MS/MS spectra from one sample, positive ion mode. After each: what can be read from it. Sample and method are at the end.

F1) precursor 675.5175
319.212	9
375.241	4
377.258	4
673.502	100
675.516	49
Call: Ion formula probably C39H72NaO7+. tR 6.9 min.

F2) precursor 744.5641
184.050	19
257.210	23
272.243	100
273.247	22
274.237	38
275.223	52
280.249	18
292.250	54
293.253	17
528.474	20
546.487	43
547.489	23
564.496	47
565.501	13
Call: Ion formula probably C41H78NO10+. tR 6.4 min.

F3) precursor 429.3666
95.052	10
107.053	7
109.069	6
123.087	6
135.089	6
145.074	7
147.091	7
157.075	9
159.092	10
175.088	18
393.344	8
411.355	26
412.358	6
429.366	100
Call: Losses from the precursor: H2O to 411.355, 2 H2O to 393.344. Low-mass fragments fit 159.092 C10H11N2+. tR 6.9 min.

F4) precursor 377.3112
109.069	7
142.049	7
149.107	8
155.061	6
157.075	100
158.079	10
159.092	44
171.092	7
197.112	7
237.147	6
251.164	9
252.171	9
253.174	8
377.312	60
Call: Low-mass fragments fit 171.092 C11H11N2+, 159.092 C10H11N2+, 155.061 C10H7N2+. tR 6.6 min.

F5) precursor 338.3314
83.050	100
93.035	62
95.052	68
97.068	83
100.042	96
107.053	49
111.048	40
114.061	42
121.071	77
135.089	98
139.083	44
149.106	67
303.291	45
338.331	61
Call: Low-mass fragments fit 83.050 C5H7O+. tR 6.8 min.

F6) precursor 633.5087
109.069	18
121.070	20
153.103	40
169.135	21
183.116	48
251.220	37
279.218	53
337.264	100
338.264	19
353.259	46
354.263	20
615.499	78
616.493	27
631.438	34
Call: Low-mass fragments fit 153.103 C8H13N2O+. tR 6.9 min.

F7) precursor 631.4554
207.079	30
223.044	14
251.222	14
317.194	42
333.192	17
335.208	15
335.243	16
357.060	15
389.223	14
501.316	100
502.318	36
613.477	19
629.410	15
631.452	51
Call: Unassigned. tR 6.7 min.

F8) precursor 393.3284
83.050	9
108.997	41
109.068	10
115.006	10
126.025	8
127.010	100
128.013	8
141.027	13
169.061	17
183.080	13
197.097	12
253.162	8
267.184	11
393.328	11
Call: Low-mass fragments fit 169.061 C7H9N2O3+. tR 7.1 min.

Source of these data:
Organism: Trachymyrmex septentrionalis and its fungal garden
MS platform: impact HD
Study design: Extracts of Trachymyrmex septentrionalis fungus gardens were collected on sampling trips in New Jersey (2017) and North Carolina (2019) and profiled by LC-MS/MS. The design is observational, comparing sampling region and garden chamber, with blanks, QC and standards included.
Sample: material: fungus garden; extract: dichloromethane:methanol 2:1; chamber: top; latitude and longitude as deposited: 34.92 N, 79.35 W
Title: Trachymyrmex septentrionalis fungus gardens - NJ2017-NC2019
MassIVE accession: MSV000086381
